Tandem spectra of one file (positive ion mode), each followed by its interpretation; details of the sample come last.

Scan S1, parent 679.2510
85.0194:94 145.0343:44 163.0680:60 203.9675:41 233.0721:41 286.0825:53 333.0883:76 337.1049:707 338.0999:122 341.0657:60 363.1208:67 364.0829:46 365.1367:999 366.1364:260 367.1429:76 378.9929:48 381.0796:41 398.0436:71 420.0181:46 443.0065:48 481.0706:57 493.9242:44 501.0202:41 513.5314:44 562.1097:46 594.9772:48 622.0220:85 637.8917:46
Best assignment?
Not annotated. Observed at 0.4 min.

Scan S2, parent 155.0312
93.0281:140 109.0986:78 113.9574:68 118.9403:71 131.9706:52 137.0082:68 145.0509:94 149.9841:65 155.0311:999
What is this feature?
Tentative composition C5H8NaO4+. This scan alone may not settle the call. Observed at 0.9 min.

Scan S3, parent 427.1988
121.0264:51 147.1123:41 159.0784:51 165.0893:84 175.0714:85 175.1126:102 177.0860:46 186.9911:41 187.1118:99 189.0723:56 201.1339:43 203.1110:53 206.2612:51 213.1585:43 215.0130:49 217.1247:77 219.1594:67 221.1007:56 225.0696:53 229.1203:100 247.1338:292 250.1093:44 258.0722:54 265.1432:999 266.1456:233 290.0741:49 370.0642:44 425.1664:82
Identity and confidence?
Ion C21H31O9+, likely [M+H]+ of C21H30O9; structure open. This scan alone may not settle the call. Observed at 2.2 min.
Peak formulas, by exact mass: 265.1432 C15H21O4+; 247.1338 C15H19O3+; 229.1203 C15H17O2+; 221.1007 C9H17O6+; 219.1594 C11H23O4+; 187.1118 C13H15O+; 175.1126 C12H15O+; 165.0893 C10H13O2+; 159.0784 C11H11O+; 121.0264 C7H5O2+

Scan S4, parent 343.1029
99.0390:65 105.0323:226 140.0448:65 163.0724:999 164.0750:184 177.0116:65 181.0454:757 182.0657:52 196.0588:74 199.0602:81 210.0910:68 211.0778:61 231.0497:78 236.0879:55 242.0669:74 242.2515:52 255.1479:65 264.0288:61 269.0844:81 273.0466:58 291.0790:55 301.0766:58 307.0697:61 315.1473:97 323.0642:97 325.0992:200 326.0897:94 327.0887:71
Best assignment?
Composition C15H19O9+; not identified further. This scan alone may not settle the call. Much of the strong signal is not assigned to this ion. Observed at 2.2 min.

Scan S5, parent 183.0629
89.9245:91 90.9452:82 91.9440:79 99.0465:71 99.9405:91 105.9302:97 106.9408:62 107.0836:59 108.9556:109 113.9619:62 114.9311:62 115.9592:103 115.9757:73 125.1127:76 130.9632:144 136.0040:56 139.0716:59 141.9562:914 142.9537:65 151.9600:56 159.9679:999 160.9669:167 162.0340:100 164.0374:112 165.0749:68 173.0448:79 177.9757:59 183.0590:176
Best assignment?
Reads as inorganic or metal-containing ion. This scan alone may not settle the call. Observed at 1.2 min.

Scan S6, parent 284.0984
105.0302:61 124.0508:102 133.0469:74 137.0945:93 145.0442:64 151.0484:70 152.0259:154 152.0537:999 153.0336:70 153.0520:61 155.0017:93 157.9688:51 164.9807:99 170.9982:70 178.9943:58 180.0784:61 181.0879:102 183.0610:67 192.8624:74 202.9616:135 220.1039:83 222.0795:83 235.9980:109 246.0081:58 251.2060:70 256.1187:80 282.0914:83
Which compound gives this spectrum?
Ion C10H14N5O5+, likely [M+H]+ of C10H13N5O5; structure open. This scan alone may not settle the call. Observed at 0.4 min.
Peak formulas, by exact mass: 152.0537 C4H10NO5+; 151.0484 C7H7N2O2+; 124.0508 C5H6N3O+; 105.0302 C2H5N2O3+

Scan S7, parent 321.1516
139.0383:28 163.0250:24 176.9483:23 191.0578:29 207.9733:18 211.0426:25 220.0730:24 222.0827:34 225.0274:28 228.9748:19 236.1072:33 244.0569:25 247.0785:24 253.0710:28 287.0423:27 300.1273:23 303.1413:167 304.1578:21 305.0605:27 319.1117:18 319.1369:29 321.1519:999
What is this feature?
Mass differences fit H2O to 303.1413. Observed at 2.1 min.

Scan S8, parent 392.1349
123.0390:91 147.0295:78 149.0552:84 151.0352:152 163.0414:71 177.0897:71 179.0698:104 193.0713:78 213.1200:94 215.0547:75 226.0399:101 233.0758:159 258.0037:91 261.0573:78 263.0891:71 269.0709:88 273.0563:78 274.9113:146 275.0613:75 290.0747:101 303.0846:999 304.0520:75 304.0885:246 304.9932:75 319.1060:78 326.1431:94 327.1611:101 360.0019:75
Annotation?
Tentative composition C19H22NO8+. This scan alone may not settle the call. Observed at 2.1 min.
Peak formulas, by exact mass: 303.0846 C16H15O6+ loss of C3H7NO2; 263.0891 C14H15O5+; 261.0573 C10H13O8+; 215.0547 C9H11O6+; 193.0713 C7H13O6+; 179.0698 C10H11O3+; 177.0897 C11H13O2+; 147.0295 C5H7O5+

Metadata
Organism or sample type: Homo sapiens
Mass spectrometer: maXis
This injection: material: skin; clinical group: healthy
Project: DrugMetabolism
Tags: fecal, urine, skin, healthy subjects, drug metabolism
